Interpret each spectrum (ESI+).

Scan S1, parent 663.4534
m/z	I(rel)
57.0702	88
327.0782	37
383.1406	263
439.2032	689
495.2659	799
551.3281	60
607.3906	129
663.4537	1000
Composition C42H64O4P+; not identified further. Retention 1140 s.

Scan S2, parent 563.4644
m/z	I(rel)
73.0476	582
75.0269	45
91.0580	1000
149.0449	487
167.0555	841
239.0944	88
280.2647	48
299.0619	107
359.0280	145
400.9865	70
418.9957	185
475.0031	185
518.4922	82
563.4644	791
Composition C33H64NaO5+; not identified further. Another ion of the same compound would help confirm this. Retention 1137 s.

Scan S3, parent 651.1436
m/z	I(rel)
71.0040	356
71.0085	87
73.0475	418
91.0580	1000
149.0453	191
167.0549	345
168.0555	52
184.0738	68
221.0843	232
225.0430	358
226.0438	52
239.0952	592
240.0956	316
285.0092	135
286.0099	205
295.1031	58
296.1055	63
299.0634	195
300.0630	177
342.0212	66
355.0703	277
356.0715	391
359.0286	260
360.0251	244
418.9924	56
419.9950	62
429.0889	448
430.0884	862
Reads as siloxane background ion. Retention 1136 s.

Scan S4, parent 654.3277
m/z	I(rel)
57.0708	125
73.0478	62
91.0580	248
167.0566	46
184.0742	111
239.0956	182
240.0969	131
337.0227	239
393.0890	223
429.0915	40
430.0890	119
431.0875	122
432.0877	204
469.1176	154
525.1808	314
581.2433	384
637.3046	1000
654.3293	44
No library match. Tentative formulas, best first: C31H53NNaO10S+ (69% of fragment height). Mass differences fit NH3 to 637.3046. Retention 1137 s.

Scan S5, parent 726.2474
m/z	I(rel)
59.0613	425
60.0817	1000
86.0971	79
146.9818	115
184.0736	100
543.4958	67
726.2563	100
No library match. Formula: undetermined. Small ions: 86.0971 C5H12N+, 60.0817 C3H10N+. Retention 1137 s.

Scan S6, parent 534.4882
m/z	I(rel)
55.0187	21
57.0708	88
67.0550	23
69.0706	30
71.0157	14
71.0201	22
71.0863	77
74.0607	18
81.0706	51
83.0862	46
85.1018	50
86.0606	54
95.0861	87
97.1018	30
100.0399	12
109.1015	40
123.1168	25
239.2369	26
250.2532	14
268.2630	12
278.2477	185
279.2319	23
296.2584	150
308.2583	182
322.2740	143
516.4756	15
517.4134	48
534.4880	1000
Tentative composition C34H64NO3+. Retention 1135 s.

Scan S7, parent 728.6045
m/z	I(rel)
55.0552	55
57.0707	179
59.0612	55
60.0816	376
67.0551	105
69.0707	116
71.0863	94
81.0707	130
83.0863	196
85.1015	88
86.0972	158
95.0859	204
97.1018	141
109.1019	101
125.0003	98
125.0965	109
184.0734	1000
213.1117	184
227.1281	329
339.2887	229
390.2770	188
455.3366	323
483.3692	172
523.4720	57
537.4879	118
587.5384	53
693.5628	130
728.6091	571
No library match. Formula: undetermined. Small ions: 125.0965 C8H13O+, 109.1019 C8H13+, 97.1018 C7H13+, 95.0859 C7H11+, 86.0972 C5H12N+, 85.1015 C6H13+, 83.0863 C6H11+, 81.0707 C6H9+, 71.0863 C5H11+, 69.0707 C5H9+, 67.0551 C5H7+, 60.0816 C3H10N+, 59.0612 C2H7N2+, 57.0707 C4H9+. Retention 1139 s.

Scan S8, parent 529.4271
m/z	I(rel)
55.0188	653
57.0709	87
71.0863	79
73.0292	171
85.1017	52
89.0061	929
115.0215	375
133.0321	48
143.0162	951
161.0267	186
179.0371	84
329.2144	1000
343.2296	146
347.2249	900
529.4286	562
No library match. Formula: undetermined. Small ions: 85.1017 C6H13+, 73.0292 C3H5O2+, 71.0863 C5H11+. Retention 1135 s.

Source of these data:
Instrument: Q Exactive
Method: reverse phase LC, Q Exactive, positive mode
Run type: standard
Material: lipid standard mix
Dataset: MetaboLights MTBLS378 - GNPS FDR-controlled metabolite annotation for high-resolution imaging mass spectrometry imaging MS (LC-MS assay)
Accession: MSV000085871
